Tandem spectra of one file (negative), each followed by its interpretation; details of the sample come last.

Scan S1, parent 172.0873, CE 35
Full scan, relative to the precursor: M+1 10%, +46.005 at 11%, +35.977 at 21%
(156.056, 43%) C9H6N3-, (157.059, 4%), (172.087, 100%) precursor
Result: Best ion formula, uncertain: C10H10N3-. Estimated probability 0.60. It comes off at 227 s.
Candidates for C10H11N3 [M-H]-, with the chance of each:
  2,4,6-Trimethyl-1,4-dihydropyridine-3,5-dicarbonitrile, CC1=C(C#N)C(C)C(C#N)=C(C)N1 (12%)
  other (88%)

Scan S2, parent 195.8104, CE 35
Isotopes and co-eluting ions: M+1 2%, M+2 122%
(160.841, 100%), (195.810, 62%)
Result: Reads as inorganic or metal-containing ion. Estimated probability 0.80. It comes off at 271 s.

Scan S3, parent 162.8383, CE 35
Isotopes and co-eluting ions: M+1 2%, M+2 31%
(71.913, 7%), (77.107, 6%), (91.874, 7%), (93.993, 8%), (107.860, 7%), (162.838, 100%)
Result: Reads as inorganic or metal-containing ion. Estimated probability 0.65. It comes off at 319 s.

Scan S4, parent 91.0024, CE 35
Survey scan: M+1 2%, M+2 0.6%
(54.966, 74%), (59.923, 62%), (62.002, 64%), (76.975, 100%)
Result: Reads as inorganic or metal-containing ion. Estimated probability 0.65. It comes off at 865 s.

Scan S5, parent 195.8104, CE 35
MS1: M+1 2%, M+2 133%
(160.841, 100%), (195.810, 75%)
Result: Reads as inorganic or metal-containing ion. Estimated probability 0.80. It comes off at 851 s.

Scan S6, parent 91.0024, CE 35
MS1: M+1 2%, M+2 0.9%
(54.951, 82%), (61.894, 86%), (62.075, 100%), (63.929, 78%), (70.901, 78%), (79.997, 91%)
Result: Reads as inorganic or metal-containing ion. Estimated probability 0.65. It comes off at 504 s.

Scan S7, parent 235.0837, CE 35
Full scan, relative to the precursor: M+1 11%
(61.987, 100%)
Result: Reads as inorganic or metal-containing ion. A better scan would help confirm this. Estimated probability 0.78. It comes off at 220 s.

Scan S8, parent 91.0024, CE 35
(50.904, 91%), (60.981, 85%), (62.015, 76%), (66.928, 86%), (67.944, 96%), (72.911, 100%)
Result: Reads as inorganic or metal-containing ion. Estimated probability 0.65. It comes off at 434 s.

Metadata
Instrument: Thermo Q Exactive Orbitrap
Sample metadata: run type: blank; method: HILIC, negative ion mode
Project: Metabolomic analysis of Axon Regeneration in Xenopus laevis Tectum
Accession: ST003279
